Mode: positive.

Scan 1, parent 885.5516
[533.2589 [4]  547.2338 [54][C33H31N4O4+]  579.2601 [9][C34H35N4O5+]  593.2759 [4][C35H37N4O5+]  606.2469 [15][C35H34N4O6+•]  607.2548 [100][C35H35N4O6+]  857.5579 [5][C54H73N4O5+ (loss of CO)]  885.5512 [3][precursor]]
Assignment: [M+H]+ of C55H72N4O6; a weak lead is Pheophytin-b, C=Cc1c(C)c2cc3nc(c4c5[nH]c(cc6nc(cc1[nH]2)C(C=O)=C6CC)c(C)c5C(=O)C4C(=O)OC)C(CCC(=O)OCC=C(C)CCCC(C)CCCC(C)CCCC(C)C)C3C or something close to it. Class: Tetrapyrroles and derivatives. It comes off at 8.0 min.
Possible structures for C55H72N4O6 [M+H]+ (probability): Pheophytin-b, C=Cc1c(C)c2cc3nc(c4c5[nH]c(cc6nc(cc1[nH]2)C(C=O)=C6CC)c(C)c5C(=O)C4C(=O)OC)C(CCC(=O)OCC=C(C)CCCC(C)CCCC(C)CCCC(C)C)C3C, p=0.66; none of these, p=0.34

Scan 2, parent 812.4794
[95.0858 [10][C7H11+]  109.1010 [8][C8H13+]  149.1326 [9][C11H17+]  189.1637 [14][C14H21+]  191.1793 [99][C14H23+]  201.1638 [10][C15H21+]  203.1793 [40][C15H23+]  205.1950 [32][C15H25+]  217.1951 [11][C16H25+]  235.1688 [8][C15H23O2+]  247.1691 [19][C16H23O2+]  249.1851 [21][C16H25O2+]  393.3513 [13][C29H45+]  439.3567 [100][C30H47O2+]]
Assignment: [M+NH4]+ of C42H66O14; a weak lead is CC1(C)CCC2(C(=O)O)CCC3(C)C(=CCC4C5(C)CCC(OC6OC(CO)C(O)C(O)C6OC6OC(C(=O)O)C(O)C(O)C6O)C(C)(C)C5CCC43C)C2C1 or something close to it. Class: Prenol lipids. It comes off at 6.3 min.
Possible structures for C42H66O14 [M+NH4]+ (probability): Calendulaglycoside E, CC1(C)CCC2(C(=O)O)CCC3(C)C(=CCC4C5(C)CCC(OC6OC(C(=O)O)C(OC7OC(CO)C(O)C(O)C7O)C(O)C6O)C(C)(C)C5CCC43C)C2C1, p=0.07; CC1(C)CCC2(C(=O)O)CCC3(C)C(=CCC4C5(C)CCC(OC6OC(CO)C(O)C(O)C6OC6OC(C(=O)O)C(O)C(O)C6O)C(C)(C)C5CCC43C)C2C1, p=0.04; none of these, p=0.89

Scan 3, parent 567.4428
[67.0549 [13][C5H7+]  79.0548 [20][C6H7+]  81.0704 [19][C6H9+]  93.0703 [26][C7H9+]  95.0859 [17][C7H11+]  107.0859 [13][C8H11+]  109.1015 [13][C8H13+]  119.0857 [10][C9H11+]  121.1014 [34][C9H13+]  133.1012 [12][C10H13+]  135.1167 [15][C10H15+]  145.1013 [8][C11H13+]  159.1170 [8][C12H15+]  567.4402 [100][precursor]]
Assignment: Ion formula probably C37H59O4+. It comes off at 7.5 min.

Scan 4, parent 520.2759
[85.0289 [33][C4H5O2+]  97.0287 [20][C5H5O2+]  105.0185 [59][C3H5O4+]  109.0287 [43][C6H5O2+]  127.0391 [100][C6H7O3+]  127.1118 [24][C8H15O+]  145.0492 [21][C6H9O4+]  151.1118 [18][C10H15O+]  163.0390 [44][C9H7O3+]  164.0423 [24]  219.1743 [58][C15H23O+]  231.0499 [60][C9H11O7+]  237.1847 [63][C15H25O2+]  449.2166 [16][C24H33O8+ (loss of H9NO3)]]
Assignment: C24H42NO11+; most likely C24H38O11 as [M+NH4]+. No structure assigned. It comes off at 5.8 min.

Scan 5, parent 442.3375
[57.0343 [7][C3H5O+]  59.0499 [100][C3H7O+]  99.0808 [4]  115.0757 [5][C6H11O2+]  117.0912 [64][C6H13O2+]  175.1329 [22][C9H19O3+]  192.1834 [8]  193.1858 [5]  203.1801 [4][C15H23+]  204.1829 [8]  205.1858 [7]  233.1748 [8][C12H25O4+]  251.1881 [4]  425.3102 [6][C21H45O8+ (loss of NH3)]]
Assignment: [M+NH4]+ of C21H44O8, probably PPG (7), CC(O)COC(C)COC(C)COC(C)COC(C)COC(C)COC(C)CO. Class: Organooxygen compounds. It comes off at 6.2 min.
Possible structures for C21H44O8 [M+NH4]+ (probability): PPG (7), CC(O)COC(C)COC(C)COC(C)COC(C)COC(C)COC(C)CO, p=0.84; CC(O)COCC(C)OCC(C)OCC(C)OCC(C)OCC(C)OCC(C)O, p=0.03; none of these, p=0.13

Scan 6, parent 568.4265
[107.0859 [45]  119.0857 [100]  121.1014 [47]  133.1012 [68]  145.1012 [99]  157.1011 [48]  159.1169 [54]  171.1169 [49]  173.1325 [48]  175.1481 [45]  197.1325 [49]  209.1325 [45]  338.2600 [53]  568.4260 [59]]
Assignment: Small ions: 173.1325 C13H17+, 171.1169 C13H15+, 159.1169 C12H15+, 157.1011 C12H13+, 145.1012 C11H13+, 133.1012 C10H13+, 121.1014 C9H13+, 119.0857 C9H11+, 107.0859 C8H11+. Candidate ion formulas, none certain: C38H54N3O+ (100% of fragment height). It comes off at 8.2 min.

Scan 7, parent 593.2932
[82.9211 [2]  289.0524 [7][C9H14NaO9+]  327.2296 [9][C20H32NaO2+]  329.2455 [4][C20H34NaO2+]  336.7745 [3]  345.2408 [6][C20H34NaO3+]  388.9727 [2]  400.3875 [2]  463.2323 [3][C25H35O8+]  507.2943 [5]  531.2922 [23][C28H44NaO8+ (loss of CH2O3)]  549.3038 [29][C28H46NaO9+ (loss of CO2)]  575.2825 [50][C29H44NaO10+ (loss of H2O)]  593.2930 [100][precursor]]
Assignment: [M+Na]+ of C29H46O11; probably C=C1C(OC2OC(CO)C(O)C(O)C2O)CC2C(C)(C)C(O)CCC2(C)C1CCC(C)=CCOC(=O)CC(=O)O or a near isomer. Class: Prenol lipids. It comes off at 6.6 min.
Possible structures for C29H46O11 [M+Na]+ (probability): C=C1C(OC2OC(CO)C(O)C(O)C2O)CC2C(C)(C)C(O)CCC2(C)C1CCC(C)=CCOC(=O)CC(=O)O, p=0.29; C=C1C(OC2OC(COC(=O)CC(=O)O)C(O)C(O)C2O)CC2C(C)(C)C(O)CCC2(C)C1CCC(C)=CCO, p=0.11; none of these, p=0.60

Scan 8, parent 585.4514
[67.0549 [10][C5H7+]  81.0704 [16][C6H9+]  95.0861 [16][C7H11+]  109.1015 [13][C8H13+]  121.1013 [17][C9H13+]  133.1011 [12][C10H13+]  135.1169 [13][C10H15+]  147.1169 [11][C11H15+]  159.1169 [10][C12H15+]  307.2268 [12][C19H31O3+]  335.2581 [11][C21H35O3+]  493.4053 [10][C34H53O2+ (loss of C3H8O3)]  567.4395 [14][C37H59O4+ (loss of H2O)]  585.4512 [100][precursor]]
Assignment: Ion formula probably C37H61O5+. It comes off at 8.5 min.

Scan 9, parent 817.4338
[137.1317 [6][C10H17+]  163.0181 [5]  185.0422 [8][C6H10NaO5+]  199.0211 [14][C6H8NaO6+]  203.0523 [7][C6H12NaO6+]  217.0321 [9][C6H10NaO7+]  313.2731 [7][C19H37O3+]  335.2552 [5][C19H36NaO3+]  361.0738 [18][C12H18NaO11+]  623.3937 [26]  641.3995 [42]  747.1503 [6]  796.8972 [6]  817.4332 [100][precursor]]
Assignment: The ion is C42H66NaO14+. Class: Prenol lipids. It comes off at 6.3 min.

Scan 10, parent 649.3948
[149.1325 [61][C11H17+]  161.1324 [25][C12H17+]  177.1637 [38][C13H21+]  187.1481 [40][C14H19+]  189.1637 [65][C14H21+]  201.1637 [33][C15H21+]  203.1794 [77][C15H23+]  205.1587 [42][C14H21O+]  249.1847 [38][C16H25O2+]  397.3098 [37][C27H41O2+]  409.3463 [100][C29H45O+]  425.3411 [22][C29H45O2+]  437.3410 [56][C30H45O2+]  455.3517 [41][C30H47O3+]]
Assignment: [M+H]+ of C36H56O10; probably CC1(C)CCC2(C(=O)O)CCC3(C)C(=CCC4C5(C)CCC(OC6OC(C(=O)O)C(O)C(O)C6O)C(C)(CO)C5CCC43C)C2C1 or a near isomer. Class: Prenol lipids. It comes off at 6.1 min.
Possible structures for C36H56O10 [M+H]+ (probability): CC1(C)CCC2(C(=O)O)CCC3(C)C(=CCC4C5(C)CCC(OC6OC(C(=O)O)C(O)C(O)C6O)C(C)(CO)C5CCC43C)C2C1, p=0.47; none of these, p=0.53

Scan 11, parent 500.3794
[57.0343 [9][C3H5O+]  59.0499 [100][C3H7O+]  101.0964 [3]  115.0755 [6][C6H11O2+]  117.0912 [73][C6H13O2+]  175.1328 [27][C9H19O3+]  233.1745 [8][C12H25O4+]  483.3517 [3]]
Assignment: [M+NH4]+ of C24H50O9, probably PPG (8), CC(O)COC(C)COC(C)COC(C)COC(C)COC(C)COC(C)COC(C)CO. Class: Organooxygen compounds. It comes off at 6.6 min.
Possible structures for C24H50O9 [M+NH4]+ (probability): PPG (8), CC(O)COC(C)COC(C)COC(C)COC(C)COC(C)COC(C)COC(C)CO, p=0.72; CC(O)COC(C)COC(C)COC(C)COCC(C)OCC(C)OCC(C)OCC(C)O, p=0.06; none of these, p=0.22

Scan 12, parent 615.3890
[95.0859 [9][C7H11+]  109.1016 [8][C8H13+]  135.1167 [7][C10H15+]  163.1481 [12][C12H19+]  187.1486 [8][C14H19+]  189.1639 [22][C14H21+]  191.1794 [100][C14H23+]  201.1638 [8][C15H21+]  203.1794 [88][C15H23+]  205.1953 [12][C15H25+]  217.1950 [11][C16H25+]  249.1847 [27][C16H25O2+]  393.3505 [11][C29H45+]  439.3574 [28][C30H47O2+]]
Assignment: [M+H-H2O]+ of C36H56O9; a weak lead is Calenduloside E, CC1(C)CCC2(C(=O)O)CCC3(C)C(=CCC4C5(C)CCC(OC6OC(C(=O)O)C(O)C(O)C6O)C(C)(C)C5CCC43C)C2C1 or something close to it. It comes off at 6.2 min.
Possible structures for C36H56O9 [M+H-H2O]+ (probability): Calenduloside E, CC1(C)CCC2(C(=O)O)CCC3(C)C(=CCC4C5(C)CCC(OC6OC(C(=O)O)C(O)C(O)C6O)C(C)(C)C5CCC43C)C2C1, p=0.59; CC1CCC2(C(=O)O)CCC3(C)C(=CCC4C5(C)CCC(OC(=O)C(O)C(O)C(O)C(O)C=O)C(C)(C)C5CCC43C)C2C1C, p=0.06; CC1(C)CCC2(C(=O)OC3OC(C(=O)O)C(O)C(O)C3O)CCC3(C)C(=CCC4C5(C)CCC(O)C(C)(C)C5CCC43C)C2C1 (in silico), p=0.04; none of these, p=0.31

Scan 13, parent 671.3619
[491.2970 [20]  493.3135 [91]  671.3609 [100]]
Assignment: Mass differences fit C6H12O6 to 491.2970. Candidate ion formulas, none certain: C32H56NaO13+ (89% of fragment height); C38H55O8S+ (89% of fragment height). The first would be C32H56O13 as [M+Na]+. Under C32H56NaO13+: main product ions: 493.3135 C26H46NaO7+, 491.2970 C26H44NaO7+. It comes off at 5.8 min.

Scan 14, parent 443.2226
[82.8693 [1]  117.0910 [1][C6H13O2+]  177.0888 [2]  207.0988 [3]  283.1496 [1]  294.1168 [1][C10H17N5NaO4+]  299.0309 [1]  346.0784 [1]  349.1579 [1]  351.1741 [2][C13H24N6NaO4+ (loss of C3H8O3)]  381.1853 [20][C14H26N6NaO5+ (loss of C2H6O2)]  383.2003 [7][C14H28N6NaO5+ (loss of C2H4O2)]  413.2114 [14][C15H30N6NaO6+ (loss of CH2O)]  443.2224 [100][precursor]]
Assignment: Ion formula probably C16H32N6NaO7+. It comes off at 6.6 min.

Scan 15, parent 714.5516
[121.1012 [3]  233.2259 [5][C17H29+]  245.2262 [4][C18H29+]  250.2527 [8][C17H32N+]  262.2528 [100][C18H32N+]  272.2584 [5][C16H34NO2+]  280.2634 [8][C18H34NO+]  504.4771 [4][C33H62NO2+]  516.4774 [21][C34H62NO2+]  518.4940 [4][C34H64NO2+]  534.4879 [12][C34H64NO3+]  573.4871 [3]]
Assignment: Tentatively the lipid HexCer 34:2;O3 (C40H75NO9, [M+H]+). It comes off at 8.4 min.

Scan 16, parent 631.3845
[149.1325 [62][C11H17+]  161.1326 [23][C12H17+]  177.1636 [38][C13H21+]  187.1479 [46][C14H19+]  189.1638 [68][C14H21+]  201.1634 [37][C15H21+]  203.1794 [100][C15H23+]  205.1586 [37][C14H21O+]  249.1848 [37][C16H25O2+]  391.3351 [30][C29H43+]  397.3097 [44][C27H41O2+]  409.3461 [85][C29H45O+]  437.3411 [55][C30H45O2+]  455.3517 [39][C30H47O3+]]
Assignment: [M+H-H2O]+ of C36H56O10; a weak lead is CC1(C)CCC2(C(=O)O)CCC3(C)C(=CCC4C5(C)CCC(OC6OC(C(=O)O)C(O)C(O)C6O)C(C)(CO)C5CCC43C)C2C1 or something close to it. It comes off at 6.1 min.
Possible structures for C36H56O10 [M+H-H2O]+ (probability): CC1(C)CCC2(C(=O)O)CCC3(C)C(=CCC4C5(C)CCC(OC6OC(C(=O)O)C(O)C(O)C6O)C(C)(CO)C5CCC43C)C2C1, p=0.27; none of these, p=0.73

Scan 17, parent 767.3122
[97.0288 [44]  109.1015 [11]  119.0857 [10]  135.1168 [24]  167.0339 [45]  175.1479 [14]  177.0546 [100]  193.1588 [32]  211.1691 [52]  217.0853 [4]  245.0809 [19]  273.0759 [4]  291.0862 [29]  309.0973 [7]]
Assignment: Small ions: 135.1168 C10H15+, 119.0857 C9H11+, 109.1015 C8H13+, 97.0288 C5H5O2+. It comes off at 6.0 min.

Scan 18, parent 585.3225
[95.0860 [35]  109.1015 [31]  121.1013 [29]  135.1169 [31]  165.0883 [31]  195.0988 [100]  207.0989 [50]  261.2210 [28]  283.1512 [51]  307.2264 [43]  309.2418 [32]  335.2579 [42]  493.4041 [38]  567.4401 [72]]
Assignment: Small ions: 135.1169 C10H15+, 121.1013 C9H13+, 109.1015 C8H13+, 95.0860 C7H11+. It comes off at 6.5 min.

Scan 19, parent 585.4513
[81.0705 [16][C6H9+]  95.0859 [16][C7H11+]  109.1015 [14][C8H13+]  121.1014 [15][C9H13+]  133.1014 [11][C10H13+]  135.1167 [14][C10H15+]  147.1170 [12][C11H15+]  161.1325 [10][C12H17+]  233.1898 [10][C16H25O+]  307.2276 [11][C19H31O3+]  335.2592 [11][C21H35O3+]  493.4033 [10][C34H53O2+ (loss of C3H8O3)]  567.4409 [15][C37H59O4+ (loss of H2O)]  585.4512 [100][precursor]]
Assignment: Ion formula probably C37H61O5+. It comes off at 6.3 min.

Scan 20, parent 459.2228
[69.0706 [5][C5H9+]  95.0859 [9][C7H11+]  109.1015 [58][C8H13+]  119.0857 [37][C9H11+]  121.1015 [8][C9H13+]  123.0808 [5][C8H11O+]  133.1012 [12][C10H13+]  135.1168 [96][C10H15+]  137.0960 [9][C9H13O+]  149.1321 [7][C11H17+]  151.1478 [6][C11H19+]  175.1480 [56][C13H19+]  193.1586 [100][C13H21O+]  211.1692 [94][C13H23O2+]]
Assignment: [M+H]+ of C22H34O10; a weak lead is CC1=CC(=O)CC(C)(C)C1CCC(C)OC1OC(COC(=O)CC(=O)O)C(O)C(O)C1O or something close to it. Class: Fatty Acyls. It comes off at 5.8 min.
Possible structures for C22H34O10 [M+H]+ (probability): CC1=CC(=O)CC(C)(C)C1CCC(C)OC1OC(COC(=O)CC(=O)O)C(O)C(O)C1O, p=0.70; none of these, p=0.30

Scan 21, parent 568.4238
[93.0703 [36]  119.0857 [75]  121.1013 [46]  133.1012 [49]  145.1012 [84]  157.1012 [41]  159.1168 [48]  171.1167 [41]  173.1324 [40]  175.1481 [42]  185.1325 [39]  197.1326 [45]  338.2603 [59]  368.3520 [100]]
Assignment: C40H55O2+; most likely C40H54O2 as [M+H]+. No structure assigned. Class: Prenol lipids. What was isolated is the M+1 isotope of that ion. It comes off at 7.8 min.

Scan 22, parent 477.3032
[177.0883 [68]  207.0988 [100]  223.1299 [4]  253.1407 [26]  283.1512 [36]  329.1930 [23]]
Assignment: Not annotated. It comes off at 7.8 min.

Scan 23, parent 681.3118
[97.0288 [52][C5H5O2+]  109.1015 [9][C8H13+]  119.0855 [8][C9H11+]  135.1167 [12][C10H15+]  167.0338 [63][C8H7O4+]  175.1479 [14][C13H19+]  177.0546 [100][C10H9O3+]  193.1588 [16][C13H21O+]  211.1698 [23][C13H23O2+]  245.0806 [23][C14H13O4+]  291.0863 [42][C15H15O6+]  309.0955 [12]  619.3800 [11]  663.3684 [28]]
Assignment: C34H49O14+; most likely C34H48O14 as [M+H]+. No structure assigned. It comes off at 5.8 min.

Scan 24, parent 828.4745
[109.1015 [26][C8H13+]  149.1324 [31][C11H17+]  175.1483 [19][C13H19+]  177.1639 [38][C13H21+]  187.1482 [29][C14H19+]  189.1637 [70][C14H21+]  201.1637 [37][C15H21+]  203.1793 [78][C15H23+]  215.1798 [20][C16H23+]  249.1846 [21][C16H25O2+]  391.3354 [30][C29H43+]  409.3466 [79][C29H45O+]  437.3414 [100][C30H45O2+]  455.3513 [35][C30H47O3+]]
Assignment: [M+NH4]+ of C42H66O15; a weak lead is Spinasaponin B, CC1(C)CCC2(C(=O)O)CCC3(C)C(=CCC4C5(C)CCC(OC6OC(C(=O)O)C(O)C(OC7OC(CO)C(O)C(O)C7O)C6O)C(C)(CO)C5CCC43C)C2C1 or something close to it. Class: Prenol lipids. It comes off at 6.1 min.

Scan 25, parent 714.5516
[233.2262 [5][C17H29+]  245.2260 [4][C18H29+]  250.2527 [8][C17H32N+]  262.2527 [100][C18H32N+]  272.2584 [5][C16H34NO2+]  280.2631 [9][C18H34NO+]  504.4788 [4][C33H62NO2+]  516.4777 [20][C34H62NO2+]  518.4935 [5][C34H64NO2+]  534.4880 [12][C34H64NO3+]  573.4868 [4]]
Assignment: Tentatively the lipid HexCer 34:2;O3 (C40H75NO9, [M+H]+). It comes off at 7.2 min.

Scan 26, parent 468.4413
[62.0608 [6][C2H8NO+]  85.0653 [3][C5H9O+]  102.0917 [3][C5H12NO+]  123.1171 [2]  311.2942 [16][C20H39O2+]  328.3207 [11][C20H42NO2+]  368.3523 [58][C23H46NO2+]  468.4410 [100][precursor]]
Assignment: [M+H]+ of C29H57NO3; probably CCCCCCCCCCCCCCCCCC(=O)OCCN1C(C)(C)CC(O)CC1(C)C or a near isomer. Class: Fatty Acyls. It comes off at 7.7 min.
Possible structures for C29H57NO3 [M+H]+ (probability): CCCCCCCCCCCCCCCCCC(=O)OCCN1C(C)(C)CC(O)CC1(C)C, p=0.72; none of these, p=0.28

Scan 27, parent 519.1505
[53.0394 [4][C4H5+]  81.0341 [6][C5H5O+]  85.0291 [7][C4H5O2+]  87.0084 [6][C3H3O3+]  91.0547 [23][C7H7+]  97.0289 [20][C5H5O2+]  105.0186 [16][C3H5O4+]  109.0287 [52][C6H5O2+]  127.0391 [42][C6H7O3+]  137.0232 [4]  145.0496 [5][C6H9O4+]  163.0390 [100][C9H7O3+]  213.0392 [6][C9H9O6+]  411.0917 [7][C18H19O11+]]
Assignment: [M+H]+ of C25H26O12; a weak lead is 6'-Malonyl-3-Glu Medicarpin (NMR), COc1ccc2c(c1)OC1c3ccc(OC4OC(COC(=O)CC(=O)O)C(O)C(O)C4O)cc3OCC21 or something close to it. Class: Isoflavonoids. A better scan would help confirm this. It comes off at 5.8 min.
Possible structures for C25H26O12 [M+H]+ (probability): 6'-Malonyl-3-Glu Medicarpin (NMR), COc1ccc2c(c1)OC1c3ccc(OC4OC(COC(=O)CC(=O)O)C(O)C(O)C4O)cc3OCC21, p=0.51; COc1ccc2c(c1)OCC1c3ccc(OC4OC(COC(=O)CC(=O)O)C(O)C(O)C4O)cc3OC21 (in silico), p=0.05; none of these, p=0.44

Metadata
Organism: Nematanthus
Instrument: Orbitrap Fusion
Sample: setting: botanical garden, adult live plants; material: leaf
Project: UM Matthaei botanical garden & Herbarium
